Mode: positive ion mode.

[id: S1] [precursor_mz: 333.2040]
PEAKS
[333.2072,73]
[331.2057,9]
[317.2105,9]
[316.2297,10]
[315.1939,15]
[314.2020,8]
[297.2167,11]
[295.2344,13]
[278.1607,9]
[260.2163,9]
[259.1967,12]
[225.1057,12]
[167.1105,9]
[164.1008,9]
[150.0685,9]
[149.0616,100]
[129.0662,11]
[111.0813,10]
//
Best ion formula, uncertain: C20H29O4+. A better scan would help confirm this. Much of the strong signal is not assigned to this ion. Eluted at 5.1 min.

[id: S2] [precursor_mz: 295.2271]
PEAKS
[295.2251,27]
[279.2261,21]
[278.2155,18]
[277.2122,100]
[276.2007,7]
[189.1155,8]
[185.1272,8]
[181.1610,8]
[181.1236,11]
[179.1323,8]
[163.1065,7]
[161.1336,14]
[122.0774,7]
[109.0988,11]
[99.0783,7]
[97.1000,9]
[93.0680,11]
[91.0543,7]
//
Best ion formula, uncertain: C18H31O3+. Eluted at 5.1 min.

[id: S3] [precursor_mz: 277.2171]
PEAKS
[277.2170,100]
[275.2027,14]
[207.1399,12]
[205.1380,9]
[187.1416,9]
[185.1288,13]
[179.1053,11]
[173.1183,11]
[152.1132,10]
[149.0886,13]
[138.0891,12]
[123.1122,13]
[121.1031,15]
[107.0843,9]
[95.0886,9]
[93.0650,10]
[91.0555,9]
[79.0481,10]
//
Best ion formula, uncertain: C18H29O2+. A better scan would help confirm this. Eluted at 5.1 min.

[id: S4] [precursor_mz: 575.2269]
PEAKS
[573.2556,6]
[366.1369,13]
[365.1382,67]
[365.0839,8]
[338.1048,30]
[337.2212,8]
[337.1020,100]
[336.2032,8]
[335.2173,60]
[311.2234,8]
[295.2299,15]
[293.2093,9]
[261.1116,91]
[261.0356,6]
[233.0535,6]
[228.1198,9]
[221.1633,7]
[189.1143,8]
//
Ion C31H36NaO9+, likely [M+Na]+ of C31H36O9; structure open. A better scan would help confirm this. Eluted at 5.1 min.
Peak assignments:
- 189.1143 = C9H17O4+
- 337.1020 = C18H18NaO5+

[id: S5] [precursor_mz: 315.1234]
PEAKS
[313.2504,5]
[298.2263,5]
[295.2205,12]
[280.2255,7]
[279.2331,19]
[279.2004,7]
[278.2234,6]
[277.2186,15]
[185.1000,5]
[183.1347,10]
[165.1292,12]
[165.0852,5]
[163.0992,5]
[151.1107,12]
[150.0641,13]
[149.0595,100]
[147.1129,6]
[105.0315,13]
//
Tentatively Diethylene glycol dibenzoate, O=C(OCCOCCOC(=O)c1ccccc1)c1ccccc1 or a related isomer (C18H18O5, [M+H]+). Eluted at 5.1 min.
Peak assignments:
- 149.0595 = C9H9O2+
- 151.1107 = C10H15O+
Candidates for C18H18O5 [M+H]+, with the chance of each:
- Diethylene glycol dibenzoate, O=C(OCCOCCOC(=O)c1ccccc1)c1ccccc1: 0.43
- not listed: 0.57

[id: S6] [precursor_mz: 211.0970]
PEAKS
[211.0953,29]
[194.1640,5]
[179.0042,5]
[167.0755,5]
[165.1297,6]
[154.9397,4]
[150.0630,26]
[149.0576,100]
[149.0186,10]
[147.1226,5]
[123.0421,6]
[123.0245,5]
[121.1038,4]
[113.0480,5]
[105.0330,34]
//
Ion formula C11H15O4+; adduct and structure open. A better scan would help confirm this. Much of the strong signal is not assigned to this ion. Eluted at 5.1 min.

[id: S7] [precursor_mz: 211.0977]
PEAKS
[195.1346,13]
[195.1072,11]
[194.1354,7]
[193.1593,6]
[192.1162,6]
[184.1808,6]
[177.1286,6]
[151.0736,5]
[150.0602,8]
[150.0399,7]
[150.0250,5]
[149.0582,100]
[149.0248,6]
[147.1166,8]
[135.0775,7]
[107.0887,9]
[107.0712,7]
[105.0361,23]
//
[M+H]+ of C11H14O4; best candidate, uncertain: 2-(2-Hydroxyethoxy)ethyl benzoate, O=C(OCCOCCO)c1ccccc1. Class: Benzene and substituted derivatives. A better scan would help confirm this. Eluted at 5.1 min.
Peak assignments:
- 107.0712 = C4H11O3+
- 149.0248 = C8H5O3+ loss of C3H10O
- 149.0582 = C9H9O2+ loss of C2H6O2
Candidates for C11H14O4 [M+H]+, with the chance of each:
- 2-(2-Hydroxyethoxy)ethyl benzoate, O=C(OCCOCCO)c1ccccc1: 0.69
- not listed: 0.31

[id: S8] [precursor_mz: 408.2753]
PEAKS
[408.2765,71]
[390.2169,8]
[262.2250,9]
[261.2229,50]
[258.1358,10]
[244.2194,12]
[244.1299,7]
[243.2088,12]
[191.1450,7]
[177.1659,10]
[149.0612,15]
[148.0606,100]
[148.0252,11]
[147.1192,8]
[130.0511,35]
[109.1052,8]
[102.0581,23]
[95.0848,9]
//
Ion C23H38NO5+, likely [M+H]+ of C23H37NO5; structure open. Class: Carboxylic acids and derivatives. Eluted at 5.2 min.
Peak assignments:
- 95.0848 = C7H11+
- 130.0511 = C5H8NO3+
- 148.0252 = C4H6NO5+
- 148.0606 = C5H10NO4+
- 191.1450 = C13H19O+
- 243.2088 = C18H27+
- 258.1358 = C12H20NO5+
- 261.2229 = C18H29O+
- 408.2765 = C23H38NO5+ precursor

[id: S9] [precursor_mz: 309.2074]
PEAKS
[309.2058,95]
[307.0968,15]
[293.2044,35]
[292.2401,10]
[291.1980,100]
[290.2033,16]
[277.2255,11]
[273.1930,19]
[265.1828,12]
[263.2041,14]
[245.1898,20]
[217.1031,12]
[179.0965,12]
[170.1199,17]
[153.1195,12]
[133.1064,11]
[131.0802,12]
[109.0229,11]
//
Best ion formula, uncertain: C18H29O4+. A better scan would help confirm this. Eluted at 5.2 min.

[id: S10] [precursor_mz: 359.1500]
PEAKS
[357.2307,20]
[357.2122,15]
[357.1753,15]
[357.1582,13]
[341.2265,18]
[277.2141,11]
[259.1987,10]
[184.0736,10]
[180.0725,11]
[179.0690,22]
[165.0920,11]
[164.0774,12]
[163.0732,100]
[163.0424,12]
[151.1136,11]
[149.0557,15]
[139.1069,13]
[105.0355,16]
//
Ion formula C20H23O6+; adduct and structure open. A better scan would help confirm this. Much of the strong signal is not assigned to this ion. Eluted at 5.2 min.

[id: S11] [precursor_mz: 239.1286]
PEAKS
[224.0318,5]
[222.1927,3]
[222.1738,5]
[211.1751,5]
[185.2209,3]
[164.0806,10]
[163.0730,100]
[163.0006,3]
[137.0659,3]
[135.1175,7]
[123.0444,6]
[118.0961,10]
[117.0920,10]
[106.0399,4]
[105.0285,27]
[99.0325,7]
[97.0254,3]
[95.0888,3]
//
Best ion formula, uncertain: C13H19O4+. A better scan would help confirm this. Much of the strong signal is not assigned to this ion. Eluted at 5.2 min.

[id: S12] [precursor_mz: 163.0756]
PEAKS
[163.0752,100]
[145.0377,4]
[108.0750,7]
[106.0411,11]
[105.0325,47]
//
Ion C10H11O2+, likely [M+H]+ of C10H10O2; structure open. Eluted at 5.2 min.
Peak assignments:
- 105.0325 = C7H5O+ loss of C3H6O
- 163.0752 = C10H11O2+ precursor
Candidates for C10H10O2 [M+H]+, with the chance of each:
- Benzoylacetone, CC(=O)CC(=O)c1ccccc1: 0.30
- Allyl benzoate, C=CCOC(=O)c1ccccc1: 0.15
- 1-(7-methoxycyclohepta-1,3,4,6-tetraen-1-yl)ethanone, COC1=CC=C=CC=C1C(C)=O: 0.07
- not listed: 0.48

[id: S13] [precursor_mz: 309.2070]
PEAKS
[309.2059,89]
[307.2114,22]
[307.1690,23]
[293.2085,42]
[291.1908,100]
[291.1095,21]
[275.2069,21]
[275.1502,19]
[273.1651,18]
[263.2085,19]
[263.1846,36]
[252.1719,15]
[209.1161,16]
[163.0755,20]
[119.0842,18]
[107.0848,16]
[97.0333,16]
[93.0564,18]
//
Best ion formula, uncertain: C18H29O4+. A better scan would help confirm this. Much of the strong signal is not assigned to this ion. Eluted at 5.2 min.

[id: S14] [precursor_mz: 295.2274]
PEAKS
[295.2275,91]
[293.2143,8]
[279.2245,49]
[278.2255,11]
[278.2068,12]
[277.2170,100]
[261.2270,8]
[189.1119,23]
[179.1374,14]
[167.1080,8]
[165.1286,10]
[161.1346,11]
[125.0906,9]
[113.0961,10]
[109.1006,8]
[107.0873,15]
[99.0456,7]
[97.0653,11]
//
Best ion formula, uncertain: C18H31O3+. Eluted at 5.2 min.
Peak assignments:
- 97.0653 = C6H9O+
- 99.0456 = C5H7O2+
- 107.0873 = C8H11+
- 109.1006 = C8H13+
- 113.0961 = C7H13O+
- 165.1286 = C11H17O+
- 167.1080 = C10H15O2+
- 277.2170 = C18H29O2+ loss of H2O
- 295.2275 = C18H31O3+ precursor

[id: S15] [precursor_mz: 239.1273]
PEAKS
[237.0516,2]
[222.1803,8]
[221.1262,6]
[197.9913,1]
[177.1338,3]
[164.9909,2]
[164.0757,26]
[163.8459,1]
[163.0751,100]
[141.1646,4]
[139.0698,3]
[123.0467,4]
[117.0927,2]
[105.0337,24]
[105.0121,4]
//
Ion C13H19O4+, likely [M+H]+ of C13H18O4; structure open. Class: Benzene and substituted derivatives. A better scan would help confirm this. Eluted at 5.2 min.
Peak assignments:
- 105.0337 = C7H5O+
- 163.0751 = C10H11O2+ loss of C3H8O2
Candidates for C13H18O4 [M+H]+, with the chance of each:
- 1-(2-hydroxypropoxy)propan-2-yl benzoate, CC(O)COCC(C)OC(=O)c1ccccc1: 0.17
- 1-(1-hydroxypropan-2-yloxy)propan-2-yl benzoate, CC(CO)OCC(C)OC(=O)c1ccccc1: 0.08
- 2-(2-hydroxypropoxy)propyl benzoate, CC(O)COC(C)COC(=O)c1ccccc1: 0.08
- 3-(3-hydroxypropoxy)propyl benzoate, O=C(OCCCOCCCO)c1ccccc1: 0.05
- 2-(1-hydroxypropan-2-yloxy)propyl benzoate, CC(CO)OC(C)COC(=O)c1ccccc1: 0.04
- not listed: 0.58

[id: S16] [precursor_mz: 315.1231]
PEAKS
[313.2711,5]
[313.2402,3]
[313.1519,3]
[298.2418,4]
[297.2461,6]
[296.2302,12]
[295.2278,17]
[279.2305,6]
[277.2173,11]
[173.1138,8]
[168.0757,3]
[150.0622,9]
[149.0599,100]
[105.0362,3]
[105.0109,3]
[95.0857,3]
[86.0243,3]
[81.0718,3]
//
[M+H]+ of C18H18O5, probably Diethylene glycol dibenzoate, O=C(OCCOCCOC(=O)c1ccccc1)c1ccccc1. A better scan would help confirm this. Eluted at 5.2 min.
Peak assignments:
- 149.0599 = C9H9O2+
Candidates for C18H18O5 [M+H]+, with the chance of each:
- Diethylene glycol dibenzoate, O=C(OCCOCCOC(=O)c1ccccc1)c1ccccc1: 0.82
- not listed: 0.18

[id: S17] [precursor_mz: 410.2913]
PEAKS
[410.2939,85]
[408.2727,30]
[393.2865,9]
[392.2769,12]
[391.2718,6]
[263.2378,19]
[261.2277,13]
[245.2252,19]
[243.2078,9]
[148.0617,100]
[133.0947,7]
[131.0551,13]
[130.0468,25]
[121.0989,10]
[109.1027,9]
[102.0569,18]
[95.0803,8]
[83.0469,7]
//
Ion C23H40NO5+, likely [M+H]+ of C23H39NO5; structure open. Class: Carboxylic acids and derivatives. Eluted at 5.2 min.
Peak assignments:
- 109.1027 = C8H13+
- 148.0617 = C5H10NO4+
- 245.2252 = C18H29+
- 263.2378 = C18H31O+
- 392.2769 = C23H38NO4+ loss of H2O
- 410.2939 = C23H40NO5+ precursor

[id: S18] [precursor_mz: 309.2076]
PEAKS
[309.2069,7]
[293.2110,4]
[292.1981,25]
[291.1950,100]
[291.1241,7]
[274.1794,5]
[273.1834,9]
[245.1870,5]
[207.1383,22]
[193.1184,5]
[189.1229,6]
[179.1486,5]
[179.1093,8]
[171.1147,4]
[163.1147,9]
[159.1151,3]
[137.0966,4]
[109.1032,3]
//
Best ion formula, uncertain: C18H29O4+. Eluted at 5.3 min.
Peak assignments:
- 137.0966 = C9H13O+
- 207.1383 = C13H19O2+
- 273.1834 = C18H25O2+ loss of 2 H2O
- 291.1950 = C18H27O3+ loss of H2O
- 309.2069 = C18H29O4+ precursor

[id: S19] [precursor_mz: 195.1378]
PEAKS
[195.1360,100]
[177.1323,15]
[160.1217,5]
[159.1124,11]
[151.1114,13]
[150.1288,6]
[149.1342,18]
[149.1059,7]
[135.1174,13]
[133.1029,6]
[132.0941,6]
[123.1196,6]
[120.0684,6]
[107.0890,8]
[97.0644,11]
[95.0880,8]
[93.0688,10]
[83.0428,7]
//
Ion formula C12H19O2+; adduct and structure open. Eluted at 5.3 min.

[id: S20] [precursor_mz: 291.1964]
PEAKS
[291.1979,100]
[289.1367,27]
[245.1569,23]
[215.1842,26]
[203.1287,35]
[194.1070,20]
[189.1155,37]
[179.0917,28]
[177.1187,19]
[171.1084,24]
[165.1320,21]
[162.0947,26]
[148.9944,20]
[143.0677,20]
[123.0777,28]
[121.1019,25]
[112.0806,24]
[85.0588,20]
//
Best ion formula, uncertain: C18H27O3+. A better scan would help confirm this. Much of the strong signal is not assigned to this ion. Eluted at 5.3 min.

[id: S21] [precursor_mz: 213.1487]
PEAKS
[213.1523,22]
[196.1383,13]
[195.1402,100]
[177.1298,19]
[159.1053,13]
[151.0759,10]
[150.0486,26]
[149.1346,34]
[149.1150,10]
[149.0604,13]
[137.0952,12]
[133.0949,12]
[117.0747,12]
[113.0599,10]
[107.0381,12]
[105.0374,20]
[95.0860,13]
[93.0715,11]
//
Ion C12H21O3+, likely [M+H]+ of C12H20O3; structure open. Eluted at 5.3 min.

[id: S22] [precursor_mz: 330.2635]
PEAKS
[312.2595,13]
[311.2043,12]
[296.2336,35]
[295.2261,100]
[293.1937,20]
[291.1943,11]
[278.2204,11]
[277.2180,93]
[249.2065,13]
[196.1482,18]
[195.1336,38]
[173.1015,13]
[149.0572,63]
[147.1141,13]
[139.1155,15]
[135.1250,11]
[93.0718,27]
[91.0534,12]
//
Ion formula C18H36NO4+; adduct and structure open. Much of the strong signal is not assigned to this ion. Eluted at 5.3 min.

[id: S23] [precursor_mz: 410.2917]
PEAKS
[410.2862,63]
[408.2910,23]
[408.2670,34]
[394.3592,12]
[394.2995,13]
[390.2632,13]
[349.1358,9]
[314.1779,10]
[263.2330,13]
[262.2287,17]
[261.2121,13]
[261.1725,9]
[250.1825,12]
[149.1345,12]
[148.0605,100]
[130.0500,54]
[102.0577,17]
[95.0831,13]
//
Best ion formula, uncertain: C23H40NO5+. Eluted at 5.3 min.
Peak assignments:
- 130.0500 = C5H8NO3+
- 148.0605 = C5H10NO4+
- 250.1825 = C15H24NO2+
- 410.2862 = C23H40NO5+ precursor

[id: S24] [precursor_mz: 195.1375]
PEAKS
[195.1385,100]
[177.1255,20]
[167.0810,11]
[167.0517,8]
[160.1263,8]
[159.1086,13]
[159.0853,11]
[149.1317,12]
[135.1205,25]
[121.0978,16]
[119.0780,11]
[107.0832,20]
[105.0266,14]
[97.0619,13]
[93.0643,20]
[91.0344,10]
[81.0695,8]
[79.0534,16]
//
Best ion formula, uncertain: C12H19O2+. Much of the strong signal is not assigned to this ion. Eluted at 5.3 min.

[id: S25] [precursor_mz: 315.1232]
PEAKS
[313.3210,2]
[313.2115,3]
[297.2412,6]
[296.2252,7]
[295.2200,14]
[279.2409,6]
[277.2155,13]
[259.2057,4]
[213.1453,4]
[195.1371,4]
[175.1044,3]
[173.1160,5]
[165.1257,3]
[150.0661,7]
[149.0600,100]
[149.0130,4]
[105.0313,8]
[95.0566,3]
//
Tentatively Diethylene glycol dibenzoate, O=C(OCCOCCOC(=O)c1ccccc1)c1ccccc1 or a related isomer (C18H18O5, [M+H]+). Eluted at 5.3 min.
Peak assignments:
- 149.0600 = C9H9O2+
Candidates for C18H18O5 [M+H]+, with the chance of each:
- Diethylene glycol dibenzoate, O=C(OCCOCCOC(=O)c1ccccc1)c1ccccc1: 0.43
- not listed: 0.57

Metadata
Organism or sample type: Homo sapiens
Instrument: maXis
Material: skin swab
Treatment: decomposition of donor body outdoors
Extract: 80% methanol
Method: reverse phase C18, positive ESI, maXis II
Clinical group: deceased
Data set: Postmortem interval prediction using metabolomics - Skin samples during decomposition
